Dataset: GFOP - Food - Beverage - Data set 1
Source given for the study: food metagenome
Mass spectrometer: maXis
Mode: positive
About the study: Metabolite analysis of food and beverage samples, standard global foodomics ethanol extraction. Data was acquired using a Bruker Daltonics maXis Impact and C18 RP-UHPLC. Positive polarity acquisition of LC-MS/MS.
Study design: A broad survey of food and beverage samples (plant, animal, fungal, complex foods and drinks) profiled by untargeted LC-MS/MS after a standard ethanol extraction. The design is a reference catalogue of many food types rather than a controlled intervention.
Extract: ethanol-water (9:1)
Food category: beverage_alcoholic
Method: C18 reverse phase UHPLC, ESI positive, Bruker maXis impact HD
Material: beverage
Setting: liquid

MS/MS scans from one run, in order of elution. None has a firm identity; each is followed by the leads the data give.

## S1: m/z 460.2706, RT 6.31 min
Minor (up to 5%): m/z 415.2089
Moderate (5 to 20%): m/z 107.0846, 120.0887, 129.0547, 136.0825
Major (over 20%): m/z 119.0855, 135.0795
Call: Best ion formula, uncertain: C26H38NO6+. A better scan would help confirm this. Confidence 0.56.
Peak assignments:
- m/z 415.2089 C24H31O6+ (C2H7N lost)
- m/z 135.0795 C9H11O+
- m/z 129.0547 C6H9O3+
- m/z 119.0855 C9H11+
- m/z 107.0846 C8H11+

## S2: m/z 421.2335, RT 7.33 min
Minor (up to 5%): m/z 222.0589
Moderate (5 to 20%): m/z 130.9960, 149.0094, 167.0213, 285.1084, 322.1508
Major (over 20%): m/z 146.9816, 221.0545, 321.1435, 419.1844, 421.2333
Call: Likely Tri(butoxyethyl)phosphate, CCCCOCCOP(=O)(OCCOCCCC)OCCOCCCC (C18H39O7P, [M+Na]+). Class: Organic phosphoric acids and derivatives. Confidence 0.90.
Structure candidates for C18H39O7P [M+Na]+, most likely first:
- Tri(butoxyethyl)phosphate, CCCCOCCOP(=O)(OCCOCCCC)OCCOCCCC 90%
- not listed 10%
Peak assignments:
- m/z 421.2333 C18H39NaO7P+ (precursor)
- m/z 321.1435 C12H27NaO6P+
- m/z 285.1084 C10H22O7P+
- m/z 221.0545 C6H15NaO5P+
- m/z 146.9816 C2H5NaO4P+

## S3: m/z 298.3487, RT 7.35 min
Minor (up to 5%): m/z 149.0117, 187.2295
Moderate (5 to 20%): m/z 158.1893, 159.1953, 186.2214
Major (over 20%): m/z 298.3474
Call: Best ion formula, uncertain: C20H44N+. Confidence 0.64.
Peak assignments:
- m/z 298.3474 C20H44N+ (precursor)
- m/z 186.2214 C12H28N+
- m/z 158.1893 C10H24N+

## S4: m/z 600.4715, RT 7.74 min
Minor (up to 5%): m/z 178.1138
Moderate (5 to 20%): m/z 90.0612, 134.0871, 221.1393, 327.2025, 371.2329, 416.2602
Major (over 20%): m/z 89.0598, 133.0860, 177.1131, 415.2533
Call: [M+NH4]+ of C30H62O10; probably Polidocanol, CCCCCCCCCCCCOCCOCCOCCOCCOCCOCCOCCOCCOCCO or a near isomer. Class: Organooxygen compounds. Confidence 0.73.
Structure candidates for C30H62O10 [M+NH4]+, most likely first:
- Polidocanol, CCCCCCCCCCCCOCCOCCOCCOCCOCCOCCOCCOCCOCCO 73%
- not listed 27%
Peak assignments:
- m/z 415.2533 C18H39O10+
- m/z 327.2025 C14H31O8+
- m/z 221.1393 C10H21O5+
- m/z 133.0860 C6H13O3+
- m/z 89.0598 C4H9O2+

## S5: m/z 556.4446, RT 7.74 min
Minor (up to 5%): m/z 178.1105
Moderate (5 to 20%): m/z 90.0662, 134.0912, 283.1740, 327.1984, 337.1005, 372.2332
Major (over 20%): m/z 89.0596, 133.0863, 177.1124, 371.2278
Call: Tentatively Octaethylene glycol monododecyl ether, CCCCCCCCCCCCOCCOCCOCCOCCOCCOCCOCCOCCO or a related isomer (C28H58O9, [M+NH4]+). Confidence 0.65.
Structure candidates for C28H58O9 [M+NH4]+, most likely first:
- Octaethylene glycol monododecyl ether, CCCCCCCCCCCCOCCOCCOCCOCCOCCOCCOCCOCCO 65%
- not listed 35%
Peak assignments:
- m/z 371.2278 C16H35O9+
- m/z 283.1740 C12H27O7+
- m/z 177.1124 C8H17O4+
- m/z 133.0863 C6H13O3+
- m/z 89.0596 C4H9O2+

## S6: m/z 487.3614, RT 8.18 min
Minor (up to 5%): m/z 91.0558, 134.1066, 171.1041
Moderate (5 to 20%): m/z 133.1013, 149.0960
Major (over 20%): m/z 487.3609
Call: Ion C25H52NaO7+, likely [M+Na]+ of C25H52O7; structure open. This ion alone may not settle the call. Confidence 0.82.
Peak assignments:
- m/z 487.3609 C25H52NaO7+ (precursor)
- m/z 149.0960 C10H13O+
- m/z 133.1013 C10H13+

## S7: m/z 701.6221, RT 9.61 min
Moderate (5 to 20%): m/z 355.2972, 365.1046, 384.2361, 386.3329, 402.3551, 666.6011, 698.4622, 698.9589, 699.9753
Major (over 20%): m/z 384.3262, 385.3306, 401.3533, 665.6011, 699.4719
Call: Best ion formula, uncertain: C44H81N2O4+. Class: Fatty Acyls. Confidence 0.67.
Structure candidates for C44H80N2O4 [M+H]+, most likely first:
- CCCCCCC(O)CCCCCCCCCCC(=O)NCc1cccc(CNC(=O)CCCCCCCCCCC(O)CCCCCC)c1 28%
- CCCCCCC(O)CCCCCCCCCCC(=O)NCc1ccc(CNC(=O)CCCCCCCCCCC(O)CCCCCC)cc1 17%
- CCCCCCCC(O)CCCCCCCCCC(=O)NCc1cccc(CNC(=O)CCCCCCCCCC(O)CCCCCCC)c1 3%
- not listed 52%
Peak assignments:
- m/z 666.6011 C44H78N2O2+•
- m/z 665.6011 C44H77N2O2+ (2 H2O lost)
- m/z 401.3533 C26H45N2O+
- m/z 384.3262 C26H42NO+

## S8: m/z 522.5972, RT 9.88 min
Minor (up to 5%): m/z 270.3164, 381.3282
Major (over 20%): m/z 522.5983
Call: Best ion formula, uncertain: C36H76N+. A better scan would help confirm this. Confidence 0.81.
Peak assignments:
- m/z 522.5983 C36H76N+ (precursor)
- m/z 270.3164 C18H40N+
